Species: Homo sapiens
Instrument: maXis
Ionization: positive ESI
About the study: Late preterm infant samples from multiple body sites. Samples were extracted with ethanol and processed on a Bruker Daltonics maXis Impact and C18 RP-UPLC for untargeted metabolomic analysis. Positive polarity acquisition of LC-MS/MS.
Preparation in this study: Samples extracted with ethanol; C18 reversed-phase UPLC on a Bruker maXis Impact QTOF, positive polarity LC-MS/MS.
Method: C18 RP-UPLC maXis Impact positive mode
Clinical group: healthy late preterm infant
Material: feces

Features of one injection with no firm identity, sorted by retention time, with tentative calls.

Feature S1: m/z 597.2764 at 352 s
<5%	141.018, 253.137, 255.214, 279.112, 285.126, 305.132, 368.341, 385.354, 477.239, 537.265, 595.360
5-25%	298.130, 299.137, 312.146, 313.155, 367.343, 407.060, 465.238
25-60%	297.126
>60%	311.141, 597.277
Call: Ion C34H37N4O6+, likely [M+H]+ of C34H36N4O6; structure open. Class: Tetrapyrroles and derivatives. Estimated probability 0.88.
Peaks: m/z 141.018 C6H5O4+; m/z 253.137 C16H17N2O+; m/z 255.214 C19H27+; m/z 299.137 C12H19N4O5+; m/z 465.238 C27H33N2O5+; m/z 477.239 C28H33N2O5+; m/z 597.277 C34H37N4O6+ (precursor)
Structure candidates for C34H36N4O6 [M+H]+, most likely first: C=CC1=C(C)C(C=c2[nH]c(=Cc3[nH]c(C=C4NC(=O)C(C)=C4C=C)c(C)c3CCC(=O)O)c(CCC(=O)OC)c2C)=NC1=O (in silico): 5%; C=CC1=C(C)C(C=c2[nH]c(=Cc3[nH]c(C=C4NC(=O)C(C)=C4C=C)c(C)c3CCC(=O)OC)c(CCC(=O)O)c2C)=NC1=O (in silico): 5%; none of these: 90%

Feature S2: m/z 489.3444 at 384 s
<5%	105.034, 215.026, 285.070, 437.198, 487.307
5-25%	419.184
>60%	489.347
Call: Best ion formula, uncertain: C24H50NaO8+. Another ion of the same compound would help confirm this.

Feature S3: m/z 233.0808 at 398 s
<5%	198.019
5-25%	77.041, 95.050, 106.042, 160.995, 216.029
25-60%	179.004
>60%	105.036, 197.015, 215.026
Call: Composition C11H14NaO4+; not identified further. Another ion of the same compound would help confirm this. Much of the strong signal is not assigned to this ion.

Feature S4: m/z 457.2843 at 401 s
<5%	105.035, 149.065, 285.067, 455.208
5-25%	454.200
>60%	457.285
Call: Best ion formula, uncertain: C22H42NaO8+. This scan alone may not settle the call.

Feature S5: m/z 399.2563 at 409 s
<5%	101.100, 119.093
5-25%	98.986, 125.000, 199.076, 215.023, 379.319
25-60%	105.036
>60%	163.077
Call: [M+H]+ of C18H39O7P; best candidate, uncertain: Tri(butoxyethyl)phosphate, CCCCOCCOP(=O)(OCCOCCCC)OCCOCCCC. This scan alone may not settle the call. Estimated probability 0.64.
Peaks: m/z 98.986 H4O4P+; m/z 105.036 C7H5O+; m/z 125.000 C2H6O4P+; m/z 163.077 C10H11O2+
Structure candidates for C18H39O7P [M+H]+, most likely first: Tri(butoxyethyl)phosphate, CCCCOCCOP(=O)(OCCOCCCC)OCCOCCCC: 68%; tris[1-(2-methylpropoxy)ethyl] phosphate, CC(C)COC(C)OP(=O)(OC(C)OCC(C)C)OC(C)OCC(C)C: 3%; tris[2-(2-methylpropoxy)ethyl] phosphate, CC(C)COCCOP(=O)(OCCOCC(C)C)OCCOCC(C)C: 3%; none of these: 26%

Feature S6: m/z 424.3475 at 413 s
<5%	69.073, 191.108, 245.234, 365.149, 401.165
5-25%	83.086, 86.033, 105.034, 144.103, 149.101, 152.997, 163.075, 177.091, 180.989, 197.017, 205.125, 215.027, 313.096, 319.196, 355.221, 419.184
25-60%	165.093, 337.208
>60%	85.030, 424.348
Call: Best ion formula, uncertain: C25H46NO4+. Class: Fatty Acyls. This scan alone may not settle the call. Estimated probability 0.85.
Peaks: m/z 83.086 C6H11+; m/z 85.030 C4H5O2+; m/z 105.034 C7H5O+; m/z 144.103 C7H14NO2+; m/z 163.075 C10H11O2+; m/z 165.093 C10H13O2+; m/z 177.091 C11H13O2+; m/z 191.108 C12H15O2+; m/z 205.125 C13H17O2+; m/z 424.348 C25H46NO4+ (precursor)

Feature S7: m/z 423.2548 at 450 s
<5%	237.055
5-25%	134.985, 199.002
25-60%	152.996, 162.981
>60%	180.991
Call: [M+H]+ of C20H39O7P; best candidate, uncertain: dibutyl 2-dibutoxyphosphorylbutanedioate, CCCCOC(=O)CC(C(=O)OCCCC)P(=O)(OCCCC)OCCCC. This scan alone may not settle the call. Estimated probability 0.56.
Peaks: m/z 134.985 C3H4O4P+; m/z 152.996 C3H6O5P+; m/z 162.981 C4H4O5P+; m/z 180.991 C4H6O6P+; m/z 237.055 C8H14O6P+
Structure candidates for C20H39O7P [M+H]+, most likely first: dibutyl 2-dibutoxyphosphorylbutanedioate, CCCCOC(=O)CC(C(=O)OCCCC)P(=O)(OCCCC)OCCCC: 56%; none of these: 44%

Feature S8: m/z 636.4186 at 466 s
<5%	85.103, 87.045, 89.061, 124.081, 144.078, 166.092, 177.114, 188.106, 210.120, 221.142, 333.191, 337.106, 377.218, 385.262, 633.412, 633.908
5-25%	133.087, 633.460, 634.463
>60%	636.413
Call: Best ion formula, uncertain: C28H62NO14+. This spectrum alone may not be enough to confirm it.

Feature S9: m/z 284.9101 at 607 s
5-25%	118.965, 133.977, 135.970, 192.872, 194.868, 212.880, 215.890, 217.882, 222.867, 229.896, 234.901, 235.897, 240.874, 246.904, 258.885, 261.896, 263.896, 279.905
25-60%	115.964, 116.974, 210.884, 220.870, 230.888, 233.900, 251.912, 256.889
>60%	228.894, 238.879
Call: Reads as inorganic or metal-containing ion. Estimated probability 0.80.

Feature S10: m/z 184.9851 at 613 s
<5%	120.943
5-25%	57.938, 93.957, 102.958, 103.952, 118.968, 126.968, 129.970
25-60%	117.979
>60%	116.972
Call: Reads as inorganic or metal-containing ion. Estimated probability 0.80.

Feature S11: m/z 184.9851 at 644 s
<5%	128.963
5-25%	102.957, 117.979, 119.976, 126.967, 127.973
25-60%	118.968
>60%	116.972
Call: Reads as inorganic or metal-containing ion. Estimated probability 0.80.

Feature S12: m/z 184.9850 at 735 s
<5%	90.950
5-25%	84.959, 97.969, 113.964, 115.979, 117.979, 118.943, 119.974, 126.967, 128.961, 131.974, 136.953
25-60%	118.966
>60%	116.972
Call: Reads as inorganic or metal-containing ion. Estimated probability 0.80.

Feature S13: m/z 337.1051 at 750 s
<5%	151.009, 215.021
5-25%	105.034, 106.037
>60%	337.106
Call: Best ion formula, uncertain: C18H18NaO5+. This scan alone may not settle the call.
